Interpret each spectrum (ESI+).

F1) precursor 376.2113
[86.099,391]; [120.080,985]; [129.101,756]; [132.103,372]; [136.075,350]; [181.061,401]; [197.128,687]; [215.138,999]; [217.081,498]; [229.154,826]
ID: Low-mass fragments fit 120.080 C8H10N+. Formula: undetermined. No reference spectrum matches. Retention 210 s.

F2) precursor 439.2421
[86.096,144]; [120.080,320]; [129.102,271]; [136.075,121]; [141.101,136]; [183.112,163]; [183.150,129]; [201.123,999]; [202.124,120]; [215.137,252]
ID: Low-mass fragments fit 136.075 C8H10NO+, 129.102 C6H13N2O+, 120.080 C8H10N+, 86.096 C5H12N+. Formula: undetermined. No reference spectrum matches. Retention 231 s.

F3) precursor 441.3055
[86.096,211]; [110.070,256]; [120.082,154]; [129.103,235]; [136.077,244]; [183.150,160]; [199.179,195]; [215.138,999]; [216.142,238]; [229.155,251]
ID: Best ion formula, uncertain: C22H41N4O5+. This scan alone may not settle the call. Retention 216 s.
Annotated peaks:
m/z 229.155 C11H21N2O3+
m/z 215.138 C10H19N2O3+
m/z 199.179 C11H23N2O+
m/z 183.150 C10H19N2O+
m/z 129.103 C6H13N2O+
m/z 110.070 C5H8N3+
m/z 86.096 C5H12N+

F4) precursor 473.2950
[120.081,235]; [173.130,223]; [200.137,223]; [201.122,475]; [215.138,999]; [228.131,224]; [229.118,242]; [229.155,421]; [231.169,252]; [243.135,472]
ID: Ion C22H41N4O7+, likely [M+H]+ of C22H40N4O7; structure open. This scan alone may not settle the call. Retention 229 s.
Annotated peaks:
m/z 243.135 C14H17N3O+•
m/z 231.169 C11H23N2O3+
m/z 229.155 C11H21N2O3+
m/z 229.118 C10H17N2O4+
m/z 215.138 C10H19N2O3+
m/z 201.122 C9H17N2O3+
m/z 120.081 C8H10N+

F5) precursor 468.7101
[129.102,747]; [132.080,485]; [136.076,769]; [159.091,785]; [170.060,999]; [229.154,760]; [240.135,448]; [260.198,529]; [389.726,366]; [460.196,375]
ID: Low-mass fragments fit 159.091 C10H11N2+, 136.076 C8H10NO+, 132.080 C9H10N+, 129.102 C6H13N2O+. Formula: undetermined. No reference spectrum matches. Retention 215 s.

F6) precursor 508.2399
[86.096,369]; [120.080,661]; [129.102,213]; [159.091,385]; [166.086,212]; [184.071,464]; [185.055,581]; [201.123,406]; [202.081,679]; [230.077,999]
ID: Low-mass fragments fit 166.086 C9H12NO2+, 159.091 C10H11N2+, 129.102 C6H13N2O+, 120.080 C8H10N+, 86.096 C5H12N+. Formula: undetermined. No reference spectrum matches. Retention 220 s.

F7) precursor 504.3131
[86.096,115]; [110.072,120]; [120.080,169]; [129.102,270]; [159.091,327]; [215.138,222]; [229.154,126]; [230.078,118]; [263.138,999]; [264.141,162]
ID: Low-mass fragments fit 129.102 C6H13N2O+, 120.080 C8H10N+, 86.096 C5H12N+. Formula: undetermined. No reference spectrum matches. Retention 219 s.

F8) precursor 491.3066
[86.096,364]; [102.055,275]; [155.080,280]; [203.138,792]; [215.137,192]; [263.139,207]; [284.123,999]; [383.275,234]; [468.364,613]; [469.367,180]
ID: Best ion formula, uncertain: C22H43N4O8+. Another ion of the same compound would help confirm this. Retention 241 s.

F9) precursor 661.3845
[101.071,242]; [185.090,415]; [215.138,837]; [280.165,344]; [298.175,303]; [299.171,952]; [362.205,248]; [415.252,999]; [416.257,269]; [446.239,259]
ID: Low-mass fragments fit 101.071 C4H9N2O+. Formula: undetermined. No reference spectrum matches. Retention 247 s.

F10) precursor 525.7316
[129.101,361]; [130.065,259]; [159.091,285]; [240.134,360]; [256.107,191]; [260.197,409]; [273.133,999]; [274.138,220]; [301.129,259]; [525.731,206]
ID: Low-mass fragments fit 159.091 C10H11N2+, 130.065 C9H8N+. Formula: undetermined. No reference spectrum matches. Retention 228 s.

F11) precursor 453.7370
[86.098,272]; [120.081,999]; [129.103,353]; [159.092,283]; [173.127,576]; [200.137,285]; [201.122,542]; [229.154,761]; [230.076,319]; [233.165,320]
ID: Low-mass fragments fit 159.092 C10H11N2+, 120.081 C8H10N+. Formula: undetermined. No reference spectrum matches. Retention 217 s.

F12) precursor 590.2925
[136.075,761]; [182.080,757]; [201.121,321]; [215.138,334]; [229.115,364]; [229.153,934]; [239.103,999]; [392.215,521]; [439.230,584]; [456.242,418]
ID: Low-mass fragments fit 136.075 C8H10NO+. Formula: undetermined. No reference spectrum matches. Retention 214 s.

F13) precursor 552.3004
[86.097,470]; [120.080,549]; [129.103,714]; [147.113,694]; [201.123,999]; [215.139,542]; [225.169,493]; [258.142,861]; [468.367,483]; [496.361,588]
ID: Best ion formula, uncertain: C26H42N5O8+. Retention 223 s.
Annotated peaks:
m/z 225.169 C11H21N4O+
m/z 215.139 C10H19N2O3+
m/z 201.123 C9H17N2O3+
m/z 147.113 C6H15N2O2+
m/z 129.103 C6H13N2O+
m/z 120.080 C8H10N+
m/z 86.097 C5H12N+

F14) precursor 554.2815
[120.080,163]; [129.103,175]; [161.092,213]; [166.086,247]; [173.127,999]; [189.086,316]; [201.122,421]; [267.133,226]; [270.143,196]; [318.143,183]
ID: Ion C25H40N5O9+, likely [M+H]+ of C25H39N5O9; structure open. Retention 213 s.
Annotated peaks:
m/z 267.133 C13H19N2O4+
m/z 173.127 C8H17N2O2+
m/z 166.086 C9H12NO2+
m/z 161.092 C6H13N2O3+
m/z 120.080 C8H10N+
Possible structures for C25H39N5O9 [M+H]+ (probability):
0.07 CC(C)CC(NC(=O)C(N)CO)C(=O)NC(CO)C(=O)NC(C(=O)NC(Cc1ccccc1)C(=O)O)C(C)O (in silico)
0.04 CCC(C)C(NC(=O)C(N)CO)C(=O)NC(CO)C(=O)NC(C(=O)NC(Cc1ccccc1)C(=O)O)C(C)O (in silico)
0.89 other

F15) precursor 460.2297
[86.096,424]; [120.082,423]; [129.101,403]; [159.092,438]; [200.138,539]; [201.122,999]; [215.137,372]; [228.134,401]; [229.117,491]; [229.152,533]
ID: Low-mass fragments fit 86.096 C5H12N+. Formula: undetermined. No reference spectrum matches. Retention 225 s.

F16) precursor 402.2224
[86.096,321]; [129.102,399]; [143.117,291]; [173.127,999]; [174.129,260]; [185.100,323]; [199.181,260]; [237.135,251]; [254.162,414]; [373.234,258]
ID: Best ion formula, uncertain: C18H32N3O7+. Retention 214 s.
Annotated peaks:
m/z 254.162 C13H22N2O3+•
m/z 237.135 C13H19NO3+•
m/z 199.181 C11H23N2O+
m/z 173.127 C8H17N2O2+
m/z 143.117 C7H15N2O+
m/z 129.102 C6H13N2O+
m/z 86.096 C5H12N+

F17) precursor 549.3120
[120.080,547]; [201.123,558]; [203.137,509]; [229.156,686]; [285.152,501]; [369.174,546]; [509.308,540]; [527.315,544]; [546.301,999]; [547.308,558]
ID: Low-mass fragments fit 120.080 C8H10N+. Formula: undetermined. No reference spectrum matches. Retention 230 s.

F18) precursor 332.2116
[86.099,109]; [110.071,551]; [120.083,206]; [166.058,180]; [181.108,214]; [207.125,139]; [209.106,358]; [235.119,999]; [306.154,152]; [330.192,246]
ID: Low-mass fragments fit 110.071 C5H8N3+. Formula: undetermined. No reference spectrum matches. Retention 221 s.

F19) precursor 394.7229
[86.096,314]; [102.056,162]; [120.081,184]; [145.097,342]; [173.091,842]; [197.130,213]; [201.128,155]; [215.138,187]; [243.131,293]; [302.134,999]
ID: Low-mass fragments fit 145.097 C6H13N2O2+, 120.081 C8H10N+, 86.096 C5H12N+. Formula: undetermined. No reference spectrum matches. Retention 251 s.

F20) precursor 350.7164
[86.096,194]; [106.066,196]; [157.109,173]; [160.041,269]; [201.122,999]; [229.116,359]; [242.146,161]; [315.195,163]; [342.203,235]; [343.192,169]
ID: Low-mass fragments fit 86.096 C5H12N+. Formula: undetermined. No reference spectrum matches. Retention 271 s.

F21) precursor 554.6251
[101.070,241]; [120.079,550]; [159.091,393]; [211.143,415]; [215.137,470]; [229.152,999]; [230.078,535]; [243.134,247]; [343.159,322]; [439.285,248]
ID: Low-mass fragments fit 159.091 C10H11N2+. Formula: undetermined. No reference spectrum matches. Retention 257 s.

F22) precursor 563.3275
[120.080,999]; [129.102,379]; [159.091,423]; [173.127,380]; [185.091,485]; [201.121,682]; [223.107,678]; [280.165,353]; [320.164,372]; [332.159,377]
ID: Low-mass fragments fit 159.091 C10H11N2+, 129.102 C6H13N2O+, 120.080 C8H10N+. Formula: undetermined. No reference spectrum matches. Retention 231 s.

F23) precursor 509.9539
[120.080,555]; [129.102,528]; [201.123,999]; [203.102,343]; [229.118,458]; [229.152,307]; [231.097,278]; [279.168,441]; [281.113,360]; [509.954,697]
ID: Low-mass fragments fit 129.102 C6H13N2O+, 120.080 C8H10N+. Formula: undetermined. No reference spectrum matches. Retention 227 s.

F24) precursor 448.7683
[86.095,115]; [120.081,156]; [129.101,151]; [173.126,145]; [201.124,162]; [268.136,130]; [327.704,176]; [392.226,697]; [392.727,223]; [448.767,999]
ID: Formula: undetermined. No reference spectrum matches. Retention 210 s.

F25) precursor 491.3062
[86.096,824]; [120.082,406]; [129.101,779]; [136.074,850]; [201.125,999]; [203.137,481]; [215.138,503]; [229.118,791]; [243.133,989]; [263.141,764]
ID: Best ion formula, uncertain: C22H43N4O8+. Another ion of the same compound would help confirm this. Retention 222 s.
Annotated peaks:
m/z 263.141 C17H17N3+•
m/z 243.133 C11H19N2O4+
m/z 229.118 C10H17N2O4+
m/z 215.138 C10H19N2O3+
m/z 201.125 C12H15N3+•
m/z 136.074 C6H8N4+•
m/z 129.101 C6H13N2O+
m/z 86.096 C5H12N+

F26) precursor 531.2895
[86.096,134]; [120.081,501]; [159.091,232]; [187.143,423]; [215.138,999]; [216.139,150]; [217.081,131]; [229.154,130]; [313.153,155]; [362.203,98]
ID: Low-mass fragments fit 159.091 C10H11N2+, 120.081 C8H10N+, 86.096 C5H12N+. Formula: undetermined. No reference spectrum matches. Retention 234 s.

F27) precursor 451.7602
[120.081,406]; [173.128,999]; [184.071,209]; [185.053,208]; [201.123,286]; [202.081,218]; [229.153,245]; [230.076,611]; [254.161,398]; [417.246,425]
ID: Low-mass fragments fit 173.128 C8H17N2O2+, 120.081 C8H10N+. Formula: undetermined. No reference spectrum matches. Retention 230 s.

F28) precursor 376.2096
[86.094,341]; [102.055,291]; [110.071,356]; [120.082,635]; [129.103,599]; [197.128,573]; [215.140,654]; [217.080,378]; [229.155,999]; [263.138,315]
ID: Low-mass fragments fit 110.071 C5H8N3+, 102.055 C4H8NO2+. Formula: undetermined. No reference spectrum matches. Retention 211 s.

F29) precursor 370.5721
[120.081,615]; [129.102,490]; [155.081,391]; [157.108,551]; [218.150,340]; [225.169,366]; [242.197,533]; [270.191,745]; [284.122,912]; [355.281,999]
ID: Low-mass fragments fit 157.108 C6H13N4O+, 155.081 C7H11N2O2+, 129.102 C6H13N2O+. Formula: undetermined. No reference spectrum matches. Retention 220 s.

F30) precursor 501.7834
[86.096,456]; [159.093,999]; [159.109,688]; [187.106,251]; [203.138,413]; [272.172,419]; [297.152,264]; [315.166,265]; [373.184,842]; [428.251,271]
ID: Low-mass fragments fit 86.096 C5H12N+. Formula: undetermined. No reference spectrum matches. Retention 265 s.

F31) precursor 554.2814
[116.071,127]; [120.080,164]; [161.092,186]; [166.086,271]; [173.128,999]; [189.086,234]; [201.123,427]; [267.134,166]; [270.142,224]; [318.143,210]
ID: Ion C25H40N5O9+, likely [M+H]+ of C25H39N5O9; structure open. Retention 212 s.
Annotated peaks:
m/z 318.143 C16H20N3O4+
m/z 267.134 C13H19N2O4+
m/z 201.123 C9H17N2O3+
m/z 189.086 C7H13N2O4+
m/z 173.128 C8H17N2O2+
m/z 166.086 C9H12NO2+
m/z 161.092 C6H13N2O3+
m/z 120.080 C8H10N+
m/z 116.071 C5H10NO2+
Possible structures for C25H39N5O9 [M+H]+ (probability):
0.07 CC(C)CC(NC(=O)C(N)CO)C(=O)NC(CO)C(=O)NC(C(=O)NC(Cc1ccccc1)C(=O)O)C(C)O (in silico)
0.04 CCC(C)C(NC(=O)C(N)CO)C(=O)NC(CO)C(=O)NC(C(=O)NC(Cc1ccccc1)C(=O)O)C(C)O (in silico)
0.89 other

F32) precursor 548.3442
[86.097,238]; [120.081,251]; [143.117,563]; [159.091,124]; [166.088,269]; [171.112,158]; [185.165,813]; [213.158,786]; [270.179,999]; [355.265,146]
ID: Ion C28H46N5O6+, likely [M+H]+ of C28H45N5O6; structure open. Class: Polypeptides. Retention 261 s.
Annotated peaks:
m/z 185.165 C10H21N2O+
m/z 171.112 C8H15N2O2+
m/z 159.091 C10H11N2+
m/z 143.117 C7H15N2O+
m/z 120.081 C8H10N+
m/z 86.097 C5H12N+

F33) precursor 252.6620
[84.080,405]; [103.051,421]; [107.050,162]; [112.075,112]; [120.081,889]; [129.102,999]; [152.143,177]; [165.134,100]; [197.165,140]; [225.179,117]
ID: Formula: undetermined. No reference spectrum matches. Retention 220 s.

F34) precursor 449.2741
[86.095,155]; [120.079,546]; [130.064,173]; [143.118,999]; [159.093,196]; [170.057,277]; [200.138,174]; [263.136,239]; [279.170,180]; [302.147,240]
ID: Best ion formula, uncertain: C23H37N4O5+. Retention 254 s.
Annotated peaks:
m/z 279.170 C15H23N2O3+
m/z 200.138 C9H18N3O2+
m/z 170.057 C8H10O4+•
m/z 143.118 C7H15N2O+
m/z 130.064 C9H8N+

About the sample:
Organism or sample type: Homo sapiens
Instrument: maXis
Study design: Longitudinal sputum samples from six adults with cystic fibrosis were collected over about a year through stable periods, exacerbations and antibiotic treatment. The study examines how the microbiome and metabolome change over time and across disease states.
Preparation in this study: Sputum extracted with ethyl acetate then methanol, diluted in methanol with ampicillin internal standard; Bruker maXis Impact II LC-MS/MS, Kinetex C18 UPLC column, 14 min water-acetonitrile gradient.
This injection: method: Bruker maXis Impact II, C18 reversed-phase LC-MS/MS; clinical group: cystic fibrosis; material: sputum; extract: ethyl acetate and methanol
Title: Longitudinal CF Sputum Samples
Tags: Cystic Fibrosis
